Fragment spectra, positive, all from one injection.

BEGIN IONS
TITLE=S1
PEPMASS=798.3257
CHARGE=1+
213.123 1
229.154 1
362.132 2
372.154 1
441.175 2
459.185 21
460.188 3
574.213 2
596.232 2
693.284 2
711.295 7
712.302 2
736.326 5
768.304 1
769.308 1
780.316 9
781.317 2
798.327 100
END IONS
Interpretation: Likely formula C35H49N7O13 ([M+Na]+, ion C35H49N7NaO13+). Likely class: Polypeptides. This ion alone may not settle the call. tR 170 s.
Assigned peaks: 798.327 C35H49N7NaO13+ (precursor) | 780.316 C35H47N7NaO12+ loss of H2O | 736.326 C34H47N7NaO10+ loss of CH2O3 | 693.284 C32H42N6NaO10+ | 229.154 C11H21N2O3+ | 213.123 C10H17N2O3+

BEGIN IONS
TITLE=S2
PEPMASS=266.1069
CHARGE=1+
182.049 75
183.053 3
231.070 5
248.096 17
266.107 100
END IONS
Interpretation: Likely CSc1nc(NCC=C(C)CO)c2[nH]cnc2n1 (C11H15N5OS, [M+H]+). tR 172 s.
Chance of each structure for C11H15N5OS [M+H]+: 80% CSc1nc(NCC=C(C)CO)c2[nH]cnc2n1 | 20% none of these
Assigned peaks: 266.107 C11H16N5OS+ (precursor) | 248.096 C11H14N5S+ loss of H2O | 231.070 C11H11N4S+ loss of H2O + NH3 | 182.049 C6H8N5S+ (*Nc1nc(SC)nc2nc[nH]c12)

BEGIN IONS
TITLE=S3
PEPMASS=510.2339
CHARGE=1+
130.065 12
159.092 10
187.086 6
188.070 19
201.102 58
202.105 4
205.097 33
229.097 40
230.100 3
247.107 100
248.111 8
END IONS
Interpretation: Small ions: 159.092 C10H11N2+, 130.065 C9H8N+. tR 175 s.

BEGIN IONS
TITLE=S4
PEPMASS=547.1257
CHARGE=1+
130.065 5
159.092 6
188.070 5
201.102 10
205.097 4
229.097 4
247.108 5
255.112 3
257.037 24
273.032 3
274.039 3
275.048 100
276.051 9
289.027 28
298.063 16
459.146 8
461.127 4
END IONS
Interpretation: Candidate ion formulas, none certain: C17H27N2O18+, score 0.14. Small ions: 159.092 C10H11N2+, 130.065 C9H8N+. tR 176 s.

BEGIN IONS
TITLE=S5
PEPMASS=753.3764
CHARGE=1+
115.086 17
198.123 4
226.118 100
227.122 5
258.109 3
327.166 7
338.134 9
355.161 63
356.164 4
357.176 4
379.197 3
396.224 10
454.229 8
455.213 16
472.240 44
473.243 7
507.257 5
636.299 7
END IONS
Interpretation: Likely formula C33H52N8O12 ([M+H]+, ion C33H53N8O12+). tR 177 s.
Assigned peaks: 226.118 C10H16N3O3+ | 198.123 C9H16N3O2+ | 115.086 C5H11N2O+

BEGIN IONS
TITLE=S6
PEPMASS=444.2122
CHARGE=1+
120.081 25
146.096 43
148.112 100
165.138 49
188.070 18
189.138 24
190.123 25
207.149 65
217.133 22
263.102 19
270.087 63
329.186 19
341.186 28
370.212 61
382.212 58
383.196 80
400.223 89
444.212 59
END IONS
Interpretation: Best ion formula, uncertain: C23H30N3O6+. tR 178 s.
Assigned peaks: 444.212 C23H30N3O6+ (precursor) | 400.223 C22H30N3O4+ loss of CO2 | 383.196 C22H27N2O4+ loss of CH3NO2 | 382.212 C22H28N3O3+ loss of CH2O3 | 370.212 C21H28N3O3+ loss of C2H2O3 | 341.186 C20H25N2O3+ | 329.186 C19H25N2O3+ | 270.087 C14H12N3O3+ | 263.102 C13H15N2O4+ | 217.133 C13H17N2O+ | 207.149 C12H19N2O+ | 190.123 C12H16NO+ | 189.138 C12H17N2+ | 188.070 C11H10NO2+ | 165.138 C10H17N2+ | 148.112 C10H14N+ | 146.096 C10H12N+ | 120.081 C8H10N+

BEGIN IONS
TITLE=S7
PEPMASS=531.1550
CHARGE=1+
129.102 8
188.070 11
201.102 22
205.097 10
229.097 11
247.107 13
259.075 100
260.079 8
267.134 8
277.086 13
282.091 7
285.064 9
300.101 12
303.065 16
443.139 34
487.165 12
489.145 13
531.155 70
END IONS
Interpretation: Best ion formula, uncertain: C32H23N2O6+. tR 178 s.
Assigned peaks: 531.155 C32H23N2O6+ (precursor) | 489.145 C30H21N2O5+ loss of C2H2O | 487.165 C31H23N2O4+ loss of CO2 | 443.139 C29H19N2O3+ loss of C3H4O3 | 303.065 C19H11O4+ | 300.101 C20H14NO2+ | 282.091 C20H12NO+ | 277.086 C18H13O3+ | 259.075 C18H11O2+ | 229.097 C13H13N2O2+ | 201.102 C12H13N2O+ | 188.070 C11H10NO2+

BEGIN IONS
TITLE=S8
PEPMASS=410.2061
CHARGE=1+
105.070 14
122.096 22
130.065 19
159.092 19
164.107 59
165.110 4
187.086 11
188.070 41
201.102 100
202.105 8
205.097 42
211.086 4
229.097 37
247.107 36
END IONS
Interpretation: Best ion formula, uncertain: C23H28N3O4+. tR 179 s.
Assigned peaks: 247.107 C13H15N2O3+ | 229.097 C13H13N2O2+ | 205.097 C11H13N2O2+ | 201.102 C12H13N2O+ | 188.070 C11H10NO2+ | 187.086 C11H11N2O+ | 164.107 C10H14NO+ | 159.092 C10H11N2+ | 130.065 C9H8N+ | 122.096 C8H12N+ | 105.070 C8H9+

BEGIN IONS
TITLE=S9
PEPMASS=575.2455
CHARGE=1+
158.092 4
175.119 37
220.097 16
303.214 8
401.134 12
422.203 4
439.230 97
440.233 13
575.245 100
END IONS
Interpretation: Not annotated. tR 180 s.

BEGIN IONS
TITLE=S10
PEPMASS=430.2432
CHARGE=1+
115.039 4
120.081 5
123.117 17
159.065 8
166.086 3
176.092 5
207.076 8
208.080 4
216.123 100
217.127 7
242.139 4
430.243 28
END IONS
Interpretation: Likely COC(=O)CCC(=O)OCCN1C(C)(C)CC(OC(=O)CCC(=O)OC)CC1(C)C (C21H35NO8, [M+H]+). Likely class: Carboxylic acids and derivatives. tR 180 s.
Chance of each structure for C21H35NO8 [M+H]+: 76% COC(=O)CCC(=O)OCCN1C(C)(C)CC(OC(=O)CCC(=O)OC)CC1(C)C | 24% none of these
Assigned peaks: 430.243 C21H36NO8+ (precursor) | 216.123 C10H18NO4+ | 176.092 C7H14NO4+ | 159.065 C7H11O4+ (*CCOC(=O)CCC(=O)OC) | 123.117 C9H15+ | 120.081 C8H10N+

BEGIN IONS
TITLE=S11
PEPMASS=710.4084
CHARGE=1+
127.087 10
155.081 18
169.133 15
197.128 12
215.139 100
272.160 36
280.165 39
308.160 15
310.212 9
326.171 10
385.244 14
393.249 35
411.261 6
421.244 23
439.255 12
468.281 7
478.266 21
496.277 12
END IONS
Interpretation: Tentatively CC(C)CC(NC(=O)C(NC(=O)C1CCCN1C(=O)C(N)CCC(=O)O)C(C)C)C(=O)NCC(=O)N1CCCC1C(=O)NC(C(=O)O)C(C)C or a related isomer (C33H55N7O10, [M+H]+). tR 181 s.
Chance of each structure for C33H55N7O10 [M+H]+: 65% CC(C)CC(NC(=O)C(NC(=O)C1CCCN1C(=O)C(N)CCC(=O)O)C(C)C)C(=O)NCC(=O)N1CCCC1C(=O)NC(C(=O)O)C(C)C | 35% none of these
Assigned peaks: 496.277 C23H38N5O7+ | 310.212 C16H28N3O3+ | 280.165 C14H22N3O3+ | 215.139 C10H19N2O3+ | 197.128 C10H17N2O2+ | 169.133 C9H17N2O+ | 155.081 C7H11N2O2+ | 127.087 C6H11N2O+

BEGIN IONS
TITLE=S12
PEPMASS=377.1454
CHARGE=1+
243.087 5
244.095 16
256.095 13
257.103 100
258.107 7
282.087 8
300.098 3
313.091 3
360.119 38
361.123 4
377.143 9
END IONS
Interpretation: Likely Riboflavin, Cc1cc2nc3c(=O)[nH]c(=O)nc-3n(CC(O)C(O)C(O)CO)c2cc1C (C17H20N4O6, [M+H]+). tR 181 s.
Chance of each structure for C17H20N4O6 [M+H]+: 73% Riboflavin, Cc1cc2nc3c(=O)[nH]c(=O)nc-3n(CC(O)C(O)C(O)CO)c2cc1C | 5% Cc1cc(CC(O)C(O)C(O)CO)c2nc3[nH]c(=O)[nH]c(=O)c3nc2c1C | 22% none of these
Assigned peaks: 377.143 C17H21N4O6+ (precursor) | 360.119 C17H18N3O6+ loss of NH3 | 282.087 C15H12N3O3+ loss of C2H9NO3

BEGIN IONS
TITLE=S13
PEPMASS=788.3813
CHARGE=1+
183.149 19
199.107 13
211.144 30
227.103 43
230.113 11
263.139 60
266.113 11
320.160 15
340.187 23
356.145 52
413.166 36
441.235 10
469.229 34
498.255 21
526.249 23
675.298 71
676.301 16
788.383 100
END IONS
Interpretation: Likely formula C37H53N7O12 ([M+H]+, ion C37H54N7O12+). tR 182 s.
Chance of each structure for C37H53N7O12 [M+H]+: 13% CCC(C)C(N)C(=O)N1CCCC1C(=O)NC(CCC(=O)O)C(=O)NC(CCC(=O)O)C(=O)NCC(=O)N1CCCC1C(=O)NC(Cc1ccccc1)C(=O)O (in silico) | 87% none of these
Assigned peaks: 788.383 C37H54N7O12+ (precursor) | 675.298 C31H43N6O11+ | 263.139 C14H19N2O3+ | 230.113 C9H16N3O4+ | 227.103 C10H15N2O4+ | 211.144 C11H19N2O2+ | 199.107 C9H15N2O3+ | 183.149 C10H19N2O+

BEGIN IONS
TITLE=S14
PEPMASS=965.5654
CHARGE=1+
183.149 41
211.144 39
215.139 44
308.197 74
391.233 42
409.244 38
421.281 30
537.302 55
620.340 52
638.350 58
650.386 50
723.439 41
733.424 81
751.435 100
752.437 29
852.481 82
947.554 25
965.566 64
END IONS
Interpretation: Likely formula C45H76N10O13 ([M+H]+, ion C45H77N10O13+). tR 183 s.
Chance of each structure for C45H76N10O13 [M+H]+: 51% CCC(C)C(N)C(=O)N1CCCC1C(=O)N1CCCC1C(=O)NC(CC(C)C)C(=O)NC(C(=O)NC(CCC(N)=O)C(=O)NC(C(=O)N1CCCC1C(=O)NC(C(=O)O)C(C)C)C(C)O)C(C)O | 49% none of these
Assigned peaks: 965.566 C45H77N10O13+ (precursor) | 947.554 C45H75N10O12+ loss of H2O | 852.481 C39H66N9O12+ | 308.197 C16H26N3O3+ | 215.139 C10H19N2O3+ | 211.144 C11H19N2O2+ | 183.149 C10H19N2O+

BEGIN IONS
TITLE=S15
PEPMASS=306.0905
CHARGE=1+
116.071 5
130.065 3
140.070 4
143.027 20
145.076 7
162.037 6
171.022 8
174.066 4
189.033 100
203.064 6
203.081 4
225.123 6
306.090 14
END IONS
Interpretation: Best ion formula, uncertain: C14H16N3O3S+. tR 187 s.
Assigned peaks: 306.090 C14H16N3O3S+ (precursor) | 203.081 C11H11N2O2+ | 203.064 C11H11N2S+ | 189.033 C6H9N2O3S+ | 171.022 C6H7N2O2S+ | 162.037 C9H8NS+ | 145.076 C9H9N2+ | 143.027 C5H7N2OS+ | 140.070 C7H10NO2+ | 116.071 C5H10NO2+

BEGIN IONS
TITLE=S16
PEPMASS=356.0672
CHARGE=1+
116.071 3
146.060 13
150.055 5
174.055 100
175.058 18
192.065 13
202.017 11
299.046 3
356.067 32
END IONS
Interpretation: Likely formula C15H15N3O4S ([M+Na]+, ion C15H15N3NaO4S+). Likely class: Carboxylic acids and derivatives. This ion alone may not settle the call. tR 187 s.
Assigned peaks: 356.067 C15H15N3NaO4S+ (precursor) | 202.017 C7H8NO4S+ | 192.065 C10H10NO3+ | 174.055 C10H8NO2+ | 150.055 C8H8NO2+ | 146.060 C9H8NO+

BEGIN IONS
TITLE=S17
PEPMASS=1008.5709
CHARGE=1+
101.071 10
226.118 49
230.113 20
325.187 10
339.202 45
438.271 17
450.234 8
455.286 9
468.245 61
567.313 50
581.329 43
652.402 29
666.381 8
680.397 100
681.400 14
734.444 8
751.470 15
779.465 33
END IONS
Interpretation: Tentatively CCC(C)C(NC(=O)C(CCC(=O)O)NC(=O)C(CC(C)C)NC(=O)C(CCC(N)=O)NC(=O)C1CCCN1C(=O)C(N)C(C)C)C(=O)NC(C(=O)N1CCCC1C(=O)NC(CC(N)=O)C(=O)O)C(C)C or a related isomer (C46H77N11O14, [M+H]+). tR 197 s.
Chance of each structure for C46H77N11O14 [M+H]+: 26% CCC(C)C(NC(=O)C(CCC(=O)O)NC(=O)C(CC(C)C)NC(=O)C(CCC(N)=O)NC(=O)C1CCCN1C(=O)C(N)C(C)C)C(=O)NC(C(=O)N1CCCC1C(=O)NC(CC(N)=O)C(=O)O)C(C)C | 74% none of these
Assigned peaks: 230.113 C9H16N3O4+ | 226.118 C10H16N3O3+ | 101.071 C4H9N2O+

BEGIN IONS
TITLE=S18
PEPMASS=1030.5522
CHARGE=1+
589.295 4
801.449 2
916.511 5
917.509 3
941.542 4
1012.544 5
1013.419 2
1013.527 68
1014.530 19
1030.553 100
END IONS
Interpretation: Tentatively CCC(C)C(NC(=O)C(CCC(=O)O)NC(=O)C(CC(C)C)NC(=O)C(CCC(N)=O)NC(=O)C1CCCN1C(=O)C(N)C(C)C)C(=O)NC(C(=O)N1CCCC1C(=O)NC(CC(N)=O)C(=O)O)C(C)C or a related isomer (C46H77N11O14, [M+Na]+). This ion alone may not settle the call. tR 198 s.
Assigned peaks: 1030.553 C46H77N11NaO14+ (precursor) | 1013.527 C46H74N10NaO14+ loss of NH3 | 1012.544 C46H75N11NaO13+ loss of H2O

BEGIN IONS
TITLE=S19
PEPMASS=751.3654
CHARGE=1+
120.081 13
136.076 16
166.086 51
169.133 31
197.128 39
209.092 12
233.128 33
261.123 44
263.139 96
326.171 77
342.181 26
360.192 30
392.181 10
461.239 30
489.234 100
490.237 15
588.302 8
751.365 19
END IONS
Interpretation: Likely CC(C)C(NC(=O)C1CCCN1C(=O)C(N)Cc1ccc(O)cc1)C(=O)NC(CCC(=O)O)C(=O)N1CCCC1C(=O)NC(Cc1ccccc1)C(=O)O or a close isomer (C38H50N6O10, [M+H]+). Likely class: Carboxylic acids and derivatives. tR 199 s.
Chance of each structure for C38H50N6O10 [M+H]+: 79% CC(C)C(NC(=O)C1CCCN1C(=O)C(N)Cc1ccc(O)cc1)C(=O)NC(CCC(=O)O)C(=O)N1CCCC1C(=O)NC(Cc1ccccc1)C(=O)O | 21% none of these
Assigned peaks: 751.365 C38H51N6O10+ (precursor) | 588.302 C29H42N5O8+ | 489.234 C24H33N4O7+ | 392.181 C19H26N3O6+ | 360.192 C19H26N3O4+ | 342.181 C19H24N3O3+ | 326.171 C15H24N3O5+ | 263.139 C14H19N2O3+ | 261.123 C14H17N2O3+ | 233.128 C13H17N2O2+ | 209.092 C10H13N2O3+ | 197.128 C10H17N2O2+ | 169.133 C9H17N2O+ | 166.086 C9H12NO2+ | 136.076 C8H10NO+ | 120.081 C8H10N+

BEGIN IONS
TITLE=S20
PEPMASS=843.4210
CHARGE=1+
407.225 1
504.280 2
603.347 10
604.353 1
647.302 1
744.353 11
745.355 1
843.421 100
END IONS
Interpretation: Likely formula C38H60N8O12 ([M+Na]+, ion C38H60N8NaO12+). This ion alone may not settle the call. tR 207 s.

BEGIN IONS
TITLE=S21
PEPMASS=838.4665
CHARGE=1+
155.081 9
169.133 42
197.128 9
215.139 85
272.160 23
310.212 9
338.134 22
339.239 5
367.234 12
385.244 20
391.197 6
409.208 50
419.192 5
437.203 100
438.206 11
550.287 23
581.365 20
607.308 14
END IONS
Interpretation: Best ion formula, uncertain: C38H64N9O12+. This ion alone may not settle the call. tR 208 s.
Assigned peaks: 310.212 C16H28N3O3+ | 272.160 C12H22N3O4+ | 215.139 C10H19N2O3+ | 197.128 C10H17N2O2+ | 169.133 C9H17N2O+ | 155.081 C7H11N2O2+

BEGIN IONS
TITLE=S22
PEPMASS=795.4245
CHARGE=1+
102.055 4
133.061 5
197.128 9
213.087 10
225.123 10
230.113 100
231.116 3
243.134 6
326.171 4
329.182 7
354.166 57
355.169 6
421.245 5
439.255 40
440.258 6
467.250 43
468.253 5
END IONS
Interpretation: Likely formula C36H58N8O12 ([M+H]+, ion C36H59N8O12+). tR 209 s.
Chance of each structure for C36H58N8O12 [M+H]+: 8% CCC(C)C(NC(=O)C(CCC(=O)O)NC(=O)C(CC(C)C)NC(=O)C1CCC(=O)N1)C(=O)NC(C(=O)N1CCCC1C(=O)NC(CC(N)=O)C(=O)O)C(C)C (in silico) | 3% CCC(C)C(NC(=O)C1CCC(=O)N1)C(=O)NC(CCC(=O)O)C(=O)NC(C(=O)NC(C(=O)N1CCCC1C(=O)NC(CC(N)=O)C(=O)O)C(C)C)C(C)CC (in silico) | 89% none of these
Assigned peaks: 243.134 C11H19N2O4+ | 230.113 C9H16N3O4+ | 225.123 C11H17N2O3+ | 213.087 C9H13N2O4+ | 197.128 C10H17N2O2+ | 133.061 C4H9N2O3+ | 102.055 C4H8NO2+

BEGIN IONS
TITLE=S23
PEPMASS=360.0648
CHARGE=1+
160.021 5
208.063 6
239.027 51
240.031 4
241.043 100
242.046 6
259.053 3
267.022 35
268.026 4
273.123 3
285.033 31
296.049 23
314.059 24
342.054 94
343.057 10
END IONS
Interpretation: Likely Indolokine A8, O=C(O)CNC(=O)C1=NC(C(=O)O)=C(c2c[nH]c3ccccc23)SC1 (C16H13N3O5S, [M+H]+). tR 212 s.
Chance of each structure for C16H13N3O5S [M+H]+: 74% Indolokine A8, O=C(O)CNC(=O)C1=NC(C(=O)O)=C(c2c[nH]c3ccccc23)SC1 | 26% none of these
Assigned peaks: 342.054 C16H12N3O4S+ loss of H2O | 314.059 C15H12N3O3S+ loss of CH2O2 | 296.049 C15H10N3O2S+ loss of CH2O2 + H2O | 285.033 C14H9N2O3S+ (*C(=O)C1=NC(C(=O)O)=C(c2c[nH]c3ccccc23)SC1) | 241.043 C13H9N2OS+ | 239.027 C13H7N2OS+ | 160.021 C9H6NS+

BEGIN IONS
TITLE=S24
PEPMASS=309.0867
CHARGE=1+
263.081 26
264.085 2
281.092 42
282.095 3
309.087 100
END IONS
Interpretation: Likely Flazin, O=C(O)c1cc2c([nH]c3ccccc32)c(-c2ccc(CO)o2)n1 (C17H12N2O4, [M+H]+). tR 241 s.
Chance of each structure for C17H12N2O4 [M+H]+: 76% Flazin, O=C(O)c1cc2c([nH]c3ccccc32)c(-c2ccc(CO)o2)n1 | 24% none of these
Assigned peaks: 309.087 C17H13N2O4+ (precursor) | 281.092 C16H13N2O3+ loss of CO | 263.081 C16H11N2O2+ loss of CH2O2

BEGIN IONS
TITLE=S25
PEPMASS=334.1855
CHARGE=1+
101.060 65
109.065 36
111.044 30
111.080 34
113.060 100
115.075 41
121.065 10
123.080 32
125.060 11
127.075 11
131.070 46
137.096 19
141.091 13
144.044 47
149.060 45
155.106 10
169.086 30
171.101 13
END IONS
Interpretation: Best ion formula, uncertain: C15H28NO7+. This scan alone may not settle the call. tR 269 s.
Assigned peaks: 171.101 C9H15O3+ | 169.086 C9H13O3+ | 155.106 C9H15O2+ | 149.060 C9H9O2+ | 141.091 C8H13O2+ | 137.096 C9H13O+ | 131.070 C6H11O3+ | 127.075 C7H11O2+ | 125.060 C7H9O2+ | 123.080 C8H11O+ | 121.065 C8H9O+ | 115.075 C6H11O2+ | 113.060 C6H9O2+ | 111.080 C7H11O+ | 111.044 C6H7O2+ | 109.065 C7H9O+ | 101.060 C5H9O2+

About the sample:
Organism or sample type: Streptomyces sp.
Mass spectrometer: Q Exactive
Preparation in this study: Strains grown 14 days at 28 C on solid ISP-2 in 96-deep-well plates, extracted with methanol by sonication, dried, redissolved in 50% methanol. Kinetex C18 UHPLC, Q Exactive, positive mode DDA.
Sample: time: 14 days; extract: methanol; material: culture extract; medium: ISP-2 agar; method: C18 reversed phase, positive mode DDA, Q Exactive
Dataset: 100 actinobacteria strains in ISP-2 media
